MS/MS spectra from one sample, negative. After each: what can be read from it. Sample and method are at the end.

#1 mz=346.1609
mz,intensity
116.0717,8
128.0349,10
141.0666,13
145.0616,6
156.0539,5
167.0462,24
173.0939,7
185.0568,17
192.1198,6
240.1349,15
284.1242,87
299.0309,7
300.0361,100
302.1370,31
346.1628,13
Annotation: Ion formula C14H24N3O7-; adduct and structure open. Eluted at 1.5 min. Energy setting: 30.
Peak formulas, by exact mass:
116.0717 = C5H10NO2-
128.0349 = C5H6NO3-
141.0666 = C6H9N2O2-
145.0616 = C5H9N2O3-
167.0462 = C7H7N2O3- loss of C7H17NO4
185.0568 = C7H9N2O4- loss of C7H15NO3
240.1349 = C11H18N3O3- loss of C3H6O4
284.1242 = C12H18N3O5- loss of C2H6O2
346.1628 = precursor

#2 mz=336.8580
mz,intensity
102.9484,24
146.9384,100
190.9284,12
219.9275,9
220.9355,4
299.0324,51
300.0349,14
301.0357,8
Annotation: Reads as inorganic or metal-containing ion. Eluted at 1.5 min. Energy setting: 30.

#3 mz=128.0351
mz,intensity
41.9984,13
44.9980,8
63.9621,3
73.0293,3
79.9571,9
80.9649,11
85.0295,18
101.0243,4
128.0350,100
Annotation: [M-H]- of C5H7NO3; a weak lead is dimethadione, CC1(C)OC(=O)N=C1O or something close to it. Eluted at 1.6 min. Energy setting: 30.
Peak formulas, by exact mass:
41.9984 = CNO- loss of C4H6O2
44.9980 = CHO2- loss of C4H5NO
73.0293 = C3H5O2- loss of C2HNO
85.0295 = C4H5O2- loss of HNCO
101.0243 = C4H5O3- loss of HCN
128.0350 = precursor
Chance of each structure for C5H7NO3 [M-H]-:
dimethadione, CC1(C)OC(=O)N=C1O: 35%
other: 65%

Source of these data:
Sample origin: Mus musculus
Instrument: Thermo Orbitrap Exploris 120
Treatment: sodium fluoride (gavage)
Strain: C57BL/6J
Time: 8 weeks
Extract: 80% methanol-water
Dose: 12 mg/kg
Material: ileal contents
Dataset: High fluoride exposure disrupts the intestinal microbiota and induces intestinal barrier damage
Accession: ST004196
